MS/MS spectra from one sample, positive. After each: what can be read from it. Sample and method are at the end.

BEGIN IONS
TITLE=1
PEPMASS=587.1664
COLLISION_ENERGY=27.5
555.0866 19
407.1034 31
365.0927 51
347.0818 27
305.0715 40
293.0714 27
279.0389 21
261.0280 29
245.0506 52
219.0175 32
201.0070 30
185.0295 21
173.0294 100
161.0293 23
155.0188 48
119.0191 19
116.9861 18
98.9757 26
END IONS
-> Mass differences fit C6H12O6 to 407.1034.

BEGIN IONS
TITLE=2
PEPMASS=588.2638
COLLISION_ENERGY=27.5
211.0962 100 C11H15O4+
193.0857 44 C11H13O3+
179.0702 4
167.0700 7 C9H11O3+
165.0909 10 C10H13O2+
163.0751 11 C10H11O2+
151.0751 4
150.0673 9
147.0441 3
137.0594 9 C8H9O2+
133.0647 11 C9H9O+
133.0282 3
131.0490 5 C9H7O+
119.0493 4
118.0411 3
105.0701 12 C8H9+
103.0545 3
91.0546 3
END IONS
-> [M+NH4]+ of C27H38O13; a weak lead is COc1cc(C(O)C(CO)Oc2c(OC)cc(CCCO)cc2OC)ccc1OC1OC(CO)C(O)C(O)C1O or something close to it. Estimated probability 0.51.

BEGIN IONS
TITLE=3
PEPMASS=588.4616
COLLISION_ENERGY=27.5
588.4680 17 precursor
293.2110 39 C18H29O3+
275.2005 100 C18H27O2+
257.1892 22 C18H25O+
223.1332 17 C13H19O3+
163.1116 21 C11H15O+
149.0958 17 C10H13O+
133.1015 19 C10H13+
105.0701 24 C8H9+
95.0859 23 C7H11+
95.0496 19 C6H7O+
93.0704 29 C7H9+
91.0546 18 C7H7+
83.0861 19 C6H11+
81.0704 23 C6H9+
79.0549 24 C6H7+
67.0550 30 C5H7+
55.0549 20 C4H7+
END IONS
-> Best ion formula, uncertain: C36H62NO5+. Estimated probability 0.59.

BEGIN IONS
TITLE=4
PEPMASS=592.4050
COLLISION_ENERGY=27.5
412.3415 70 C24H46NO4+ (loss of C6H12O6)
394.3312 20 C24H44NO3+ (loss of C6H14O7)
382.3303 9
141.0906 10 C8H13O2+
140.1068 100 C8H14NO+
128.1070 30 C7H14NO+
123.0804 24 C8H11O+
122.0966 35 C8H12N+
111.0807 12 C7H11O+
110.0965 8 C7H12N+
105.0701 13 C8H9+
95.0859 20 C7H11+
94.0657 12 C6H8N+
93.0703 23 C7H9+
91.0544 9 C7H7+
81.0705 16 C6H9+
79.0548 15 C6H7+
67.0549 17 C5H7+
END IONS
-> Likely the lipid HexCer 24:1;O4 (C30H57NO10, [M+H]+). Estimated probability 0.75.

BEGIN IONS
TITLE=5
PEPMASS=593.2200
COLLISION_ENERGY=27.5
593.2200 100 precursor
431.1675 7 C21H28NaO8+ (loss of C6H10O5)
365.1205 9 C16H22NaO8+
363.1047 1
351.1046 9 C15H20NaO8+
303.0493 2 C15H11O7+
234.0861 23 C11H15NaO4+•
219.0627 6 C10H12NaO4+
189.0522 2 C9H10NaO3+
185.0427 1 C6H10NaO5+
175.0369 4 C8H8NaO3+
163.0391 1
151.0389 1 C8H7O3+
139.0388 2 C7H7O3+
137.0600 1
127.0392 1 C6H7O3+
123.0442 1 C7H7O2+
85.0289 1
END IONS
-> [M+Na]+ of C27H38O13; a weak lead is COc1cc(C(O)C(CO)Oc2c(OC)cc(CCCO)cc2OC)ccc1OC1OC(CO)C(O)C(O)C1O or something close to it. Likely class: Lignan glycosides. Estimated probability 0.51.
Structure candidates for C27H38O13 [M+Na]+, most likely first: COc1cc(C(O)C(CO)Oc2c(OC)cc(CCCO)cc2OC)ccc1OC1OC(CO)C(O)C(O)C1O (22%) | other (78%)

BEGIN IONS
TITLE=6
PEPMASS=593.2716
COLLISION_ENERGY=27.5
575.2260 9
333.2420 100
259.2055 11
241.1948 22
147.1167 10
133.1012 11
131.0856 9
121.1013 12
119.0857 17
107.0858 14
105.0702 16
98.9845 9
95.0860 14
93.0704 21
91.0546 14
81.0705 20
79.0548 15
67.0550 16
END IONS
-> Ranked ion formulas (unconfirmed): C27H46O12P+ (91% of fragment height); C32H42NaO9+ (91% of fragment height). If right, neutral C27H45O12P, [M+H]+. Under C27H46O12P+: main product ions: 333.2420 C21H33O3+, 259.2055 C18H27O+, 241.1948 C18H25+, 147.1167 C11H15+, 133.1012 C10H13+, 131.0856 C10H11+, 121.1013 C9H13+, 119.0857 C9H11+, 107.0858 C8H11+, 105.0702 C8H9+, 98.9845 H4O4P+, 95.0860 C7H11+, 93.0704 C7H9+, 91.0546 C7H7+, 81.0705 C6H9+, 79.0548 C6H7+, 67.0550 C5H7+.

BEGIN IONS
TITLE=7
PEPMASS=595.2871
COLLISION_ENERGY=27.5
577.2435 9
335.2577 100 C21H35O3+
303.0496 9 C15H11O7+
121.1014 7 C9H13+
119.0857 5 C9H11+
109.1014 8 C8H13+
107.0859 9 C8H11+
105.0703 6 C8H9+
98.9846 12 H4O4P+
95.0860 22 C7H11+
93.0703 19 C7H9+
91.0547 8 C7H7+
81.0705 26 C6H9+
79.0549 16 C6H7+
69.0706 7 C5H9+
67.0550 28 C5H7+
57.0344 7 C3H5O+
55.0551 9 C4H7+
END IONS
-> Tentatively the lipid LPI 18:3 (C27H47O12P, [M+H]+). Estimated probability 0.64.

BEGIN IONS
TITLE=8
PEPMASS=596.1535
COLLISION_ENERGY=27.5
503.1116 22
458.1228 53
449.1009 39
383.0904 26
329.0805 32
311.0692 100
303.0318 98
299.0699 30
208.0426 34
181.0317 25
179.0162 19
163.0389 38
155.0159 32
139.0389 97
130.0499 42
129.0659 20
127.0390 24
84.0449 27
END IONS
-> Fragments with one fitting formula: 139.0389 C7H7O3+, 130.0499 C5H8NO3+, 129.0659 C5H9N2O2+, 127.0390 C6H7O3+, 84.0449 C4H6NO+. Ranked ion formulas (unconfirmed): C25H30N3O12S+ (100% of fragment height).
